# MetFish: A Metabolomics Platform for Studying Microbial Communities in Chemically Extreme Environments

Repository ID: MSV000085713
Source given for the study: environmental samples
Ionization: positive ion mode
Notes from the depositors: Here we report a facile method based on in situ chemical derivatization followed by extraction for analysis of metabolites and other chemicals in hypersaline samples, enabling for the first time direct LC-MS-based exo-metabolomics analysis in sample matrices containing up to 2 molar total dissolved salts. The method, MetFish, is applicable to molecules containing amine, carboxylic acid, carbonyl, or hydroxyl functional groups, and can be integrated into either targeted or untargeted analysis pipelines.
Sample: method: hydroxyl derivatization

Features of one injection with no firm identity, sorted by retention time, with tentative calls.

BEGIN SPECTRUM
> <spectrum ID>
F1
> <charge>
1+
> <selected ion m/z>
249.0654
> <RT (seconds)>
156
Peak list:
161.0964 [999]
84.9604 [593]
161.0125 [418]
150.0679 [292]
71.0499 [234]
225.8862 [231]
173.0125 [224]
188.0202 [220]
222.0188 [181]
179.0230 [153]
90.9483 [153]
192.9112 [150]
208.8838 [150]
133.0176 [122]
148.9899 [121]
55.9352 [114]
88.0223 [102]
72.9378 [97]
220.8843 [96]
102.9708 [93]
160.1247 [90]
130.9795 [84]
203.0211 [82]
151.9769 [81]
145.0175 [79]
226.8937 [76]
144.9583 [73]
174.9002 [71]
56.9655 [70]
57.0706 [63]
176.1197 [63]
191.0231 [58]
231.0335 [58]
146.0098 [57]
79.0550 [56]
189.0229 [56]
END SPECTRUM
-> Probably not a sample metabolite as such: calcium adduct ion, CaC9H16NO3Na+. (p = 0.53)

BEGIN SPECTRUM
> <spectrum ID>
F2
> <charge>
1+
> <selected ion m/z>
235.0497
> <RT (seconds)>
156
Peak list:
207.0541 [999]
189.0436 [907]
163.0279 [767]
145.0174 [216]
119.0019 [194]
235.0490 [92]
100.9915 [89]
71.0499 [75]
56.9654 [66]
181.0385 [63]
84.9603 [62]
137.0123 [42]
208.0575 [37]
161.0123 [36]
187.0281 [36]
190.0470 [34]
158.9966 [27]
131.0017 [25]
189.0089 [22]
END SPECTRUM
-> Likely metal adduct ion. (p = 0.90)

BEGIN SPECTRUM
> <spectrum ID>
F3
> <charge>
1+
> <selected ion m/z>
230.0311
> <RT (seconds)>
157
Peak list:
188.0200 [999] <C7H10NOS2+ (C2H2O lost)>
230.0305 [422] <C9H12NO2S2+ (precursor)>
71.0498 [294] <C4H7O+>
88.0221 [159] <C3H6NS+>
90.9482 [50]
146.0094 [47] <C5H8NS2+ (C4H4O2 lost)>
160.9898 [46]
189.0227 [39]
84.9603 [38]
128.9635 [31]
72.9378 [28]
55.9352 [27]
END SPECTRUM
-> Tentative composition C9H12NO2S2+. (p = 0.53).
Ranked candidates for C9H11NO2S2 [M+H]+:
  CC(=O)C(C(C)=O)=C1SCC(=S)N1C (in silico): 13%
  none of these: 87%

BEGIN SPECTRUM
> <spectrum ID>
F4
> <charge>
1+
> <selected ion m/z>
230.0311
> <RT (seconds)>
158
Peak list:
188.0203 [999] <C7H10NOS2+ (C2H2O lost)>
230.0308 [476] <C9H12NO2S2+ (precursor)>
71.0499 [178] <C4H7O+>
88.0222 [117] <C3H6NS+>
189.0231 [44]
146.0096 [40] <C5H8NS2+ (C4H4O2 lost)>
84.9604 [32]
72.9379 [27]
160.9897 [21]
128.9636 [20]
END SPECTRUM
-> Tentative composition C9H12NO2S2+. (p = 0.53).
Ranked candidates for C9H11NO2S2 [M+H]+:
  CC(=O)C(C(C)=O)=C1SCC(=S)N1C (in silico): 13%
  none of these: 87%

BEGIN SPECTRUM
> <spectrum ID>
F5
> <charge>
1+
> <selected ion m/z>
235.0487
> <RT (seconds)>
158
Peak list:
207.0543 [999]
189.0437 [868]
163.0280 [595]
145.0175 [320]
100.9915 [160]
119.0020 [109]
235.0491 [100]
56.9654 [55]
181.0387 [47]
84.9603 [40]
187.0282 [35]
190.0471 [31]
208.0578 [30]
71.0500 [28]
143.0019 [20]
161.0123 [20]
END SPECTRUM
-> Likely metal adduct ion. (p = 0.90)

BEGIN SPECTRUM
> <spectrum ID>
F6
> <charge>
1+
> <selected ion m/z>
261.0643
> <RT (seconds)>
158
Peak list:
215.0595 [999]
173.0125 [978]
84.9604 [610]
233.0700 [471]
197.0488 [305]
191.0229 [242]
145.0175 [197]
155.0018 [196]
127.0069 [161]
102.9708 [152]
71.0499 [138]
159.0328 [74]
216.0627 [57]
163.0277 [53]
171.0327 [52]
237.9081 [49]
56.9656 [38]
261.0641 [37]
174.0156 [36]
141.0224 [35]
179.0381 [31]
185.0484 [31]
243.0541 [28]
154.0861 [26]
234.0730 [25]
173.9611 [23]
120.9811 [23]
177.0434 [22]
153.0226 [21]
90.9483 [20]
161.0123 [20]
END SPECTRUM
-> Likely metal adduct ion. (p = 0.62)

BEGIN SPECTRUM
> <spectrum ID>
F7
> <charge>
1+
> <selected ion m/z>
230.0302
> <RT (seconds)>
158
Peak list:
188.0202 [999] <C7H10NOS2+ (C2H2O lost)>
230.0307 [444] <C9H12NO2S2+ (precursor)>
71.0499 [166] <C4H7O+>
88.0222 [111] <C3H6NS+>
189.0231 [38]
146.0095 [30]
72.9378 [25]
84.9605 [23]
128.9636 [20]
160.9896 [20]
END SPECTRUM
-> Tentative composition C9H12NO2S2+. (p = 0.53).
Ranked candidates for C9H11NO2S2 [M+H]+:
  CC(=O)C(C(C)=O)=C1SCC(=S)N1C (in silico): 13%
  none of these: 87%

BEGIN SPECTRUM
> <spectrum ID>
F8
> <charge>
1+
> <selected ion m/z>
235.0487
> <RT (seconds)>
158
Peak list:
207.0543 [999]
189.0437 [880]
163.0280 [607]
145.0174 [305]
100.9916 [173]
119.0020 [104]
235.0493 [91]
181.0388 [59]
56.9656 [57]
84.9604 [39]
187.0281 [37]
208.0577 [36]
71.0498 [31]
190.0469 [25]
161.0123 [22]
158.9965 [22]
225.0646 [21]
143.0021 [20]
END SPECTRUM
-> Likely metal adduct ion. (p = 0.90)

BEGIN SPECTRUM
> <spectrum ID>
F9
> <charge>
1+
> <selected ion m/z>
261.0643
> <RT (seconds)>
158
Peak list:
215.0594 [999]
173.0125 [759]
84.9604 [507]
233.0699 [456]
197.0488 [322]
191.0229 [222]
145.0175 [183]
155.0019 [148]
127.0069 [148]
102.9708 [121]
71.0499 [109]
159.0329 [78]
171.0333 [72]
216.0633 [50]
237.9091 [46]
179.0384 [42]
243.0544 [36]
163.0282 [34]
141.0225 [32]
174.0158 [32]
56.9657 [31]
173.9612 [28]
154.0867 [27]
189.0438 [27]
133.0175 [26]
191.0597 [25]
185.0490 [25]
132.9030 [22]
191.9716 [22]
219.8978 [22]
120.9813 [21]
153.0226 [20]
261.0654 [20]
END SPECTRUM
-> Likely metal adduct ion. (p = 0.62)

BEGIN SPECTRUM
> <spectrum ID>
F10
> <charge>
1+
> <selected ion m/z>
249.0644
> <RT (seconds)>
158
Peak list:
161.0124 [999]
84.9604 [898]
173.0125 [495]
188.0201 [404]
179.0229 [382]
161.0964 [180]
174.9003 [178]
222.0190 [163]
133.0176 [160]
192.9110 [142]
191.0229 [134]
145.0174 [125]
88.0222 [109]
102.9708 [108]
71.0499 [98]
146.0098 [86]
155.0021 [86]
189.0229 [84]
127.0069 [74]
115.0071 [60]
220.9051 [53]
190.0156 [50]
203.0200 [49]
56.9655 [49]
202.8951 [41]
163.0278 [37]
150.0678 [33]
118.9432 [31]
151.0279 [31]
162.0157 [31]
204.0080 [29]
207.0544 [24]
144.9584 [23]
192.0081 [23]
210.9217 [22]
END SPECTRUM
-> Probably not a sample metabolite as such: calcium adduct ion, CaC9H16NO3Na+. (p = 0.63)

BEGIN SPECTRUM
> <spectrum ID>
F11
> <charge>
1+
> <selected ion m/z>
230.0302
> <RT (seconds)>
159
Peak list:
188.0202 [999] <C7H10NOS2+ (C2H2O lost)>
230.0307 [457] <C9H12NO2S2+ (precursor)>
71.0499 [185] <C4H7O+>
88.0222 [111] <C3H6NS+>
146.0095 [44] <C5H8NS2+ (C4H4O2 lost)>
189.0229 [43]
128.9636 [28]
84.9603 [25]
72.9379 [23]
160.9900 [22]
90.9482 [20]
END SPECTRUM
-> Tentative composition C9H12NO2S2+. (p = 0.53).
Ranked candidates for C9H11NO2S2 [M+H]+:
  CC(=O)C(C(C)=O)=C1SCC(=S)N1C (in silico): 13%
  none of these: 87%

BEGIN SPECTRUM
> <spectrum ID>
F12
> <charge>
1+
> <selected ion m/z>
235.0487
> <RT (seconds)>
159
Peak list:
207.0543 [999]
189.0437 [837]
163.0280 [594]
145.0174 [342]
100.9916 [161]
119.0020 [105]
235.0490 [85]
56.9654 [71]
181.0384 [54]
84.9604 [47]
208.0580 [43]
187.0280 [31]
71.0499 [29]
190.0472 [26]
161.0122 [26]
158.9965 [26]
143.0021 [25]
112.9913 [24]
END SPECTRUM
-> Likely metal adduct ion. (p = 0.90)

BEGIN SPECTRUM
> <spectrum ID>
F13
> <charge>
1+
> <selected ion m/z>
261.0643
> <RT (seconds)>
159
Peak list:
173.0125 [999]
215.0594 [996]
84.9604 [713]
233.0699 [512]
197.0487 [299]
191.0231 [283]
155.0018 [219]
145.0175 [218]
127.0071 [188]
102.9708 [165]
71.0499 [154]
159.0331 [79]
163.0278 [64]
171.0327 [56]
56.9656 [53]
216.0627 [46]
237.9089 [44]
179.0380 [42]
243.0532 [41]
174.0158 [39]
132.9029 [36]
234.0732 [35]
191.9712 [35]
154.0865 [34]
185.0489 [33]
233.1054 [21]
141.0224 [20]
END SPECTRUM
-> Probably not a sample metabolite as such: calcium adduct ion, CaC9H17O6+. (p = 0.60)

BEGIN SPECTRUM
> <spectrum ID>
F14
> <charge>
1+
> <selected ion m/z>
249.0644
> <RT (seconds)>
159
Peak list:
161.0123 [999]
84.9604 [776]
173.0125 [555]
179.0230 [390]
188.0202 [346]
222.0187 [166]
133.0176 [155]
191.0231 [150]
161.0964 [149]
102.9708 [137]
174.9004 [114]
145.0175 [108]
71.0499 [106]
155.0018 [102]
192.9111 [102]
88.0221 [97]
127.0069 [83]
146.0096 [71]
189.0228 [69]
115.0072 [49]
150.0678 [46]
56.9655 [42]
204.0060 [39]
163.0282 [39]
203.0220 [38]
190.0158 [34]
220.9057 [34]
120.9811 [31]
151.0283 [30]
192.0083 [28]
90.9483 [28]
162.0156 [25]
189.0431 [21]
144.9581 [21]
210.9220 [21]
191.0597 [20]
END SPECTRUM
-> Probably not a sample metabolite as such: calcium adduct ion, CaC9H16NO3Na+. (p = 0.63)

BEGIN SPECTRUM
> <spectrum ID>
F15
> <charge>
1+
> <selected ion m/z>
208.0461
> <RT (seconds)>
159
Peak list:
88.0222 [999] <C3H6NS+>
119.9941 [459] <C3H6NS2+ (C4H8O2 lost)>
84.9604 [397]
190.0357 [361] <C7H12NOS2+ (H2O lost)>
71.0499 [354] <C4H7O+>
208.0461 [323] <C7H14NO2S2+ (precursor)>
161.0124 [154]
132.9030 [131]
163.0280 [116]
189.0072 [101]
173.0124 [85]
145.0175 [78]
59.0499 [74] <C3H7O+>
56.9656 [73]
133.0174 [68]
170.9968 [62]
100.9916 [61]
119.0020 [57]
102.9708 [56]
189.0438 [47]
130.9793 [41]
179.0230 [38]
90.9484 [37]
148.9897 [37]
72.0532 [34]
143.0017 [34]
127.0070 [28]
55.9353 [25]
161.9618 [25]
191.0231 [24]
115.0071 [23]
72.9377 [23]
114.9709 [22]
166.9564 [22]
104.9083 [21]
112.9918 [21]
END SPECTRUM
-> C7H14NO2S2+; most likely C7H13NO2S2 as [M+H]+. No structure assigned. (p = 0.77).
Ranked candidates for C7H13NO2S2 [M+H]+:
  CC(CSC(=S)N(C)C)C(=O)O (in silico): 7%
  2-(dimethylcarbamothioylsulfanyl)butanoic acid, CCC(SC(=S)N(C)C)C(=O)O: 3%
  none of these: 90%
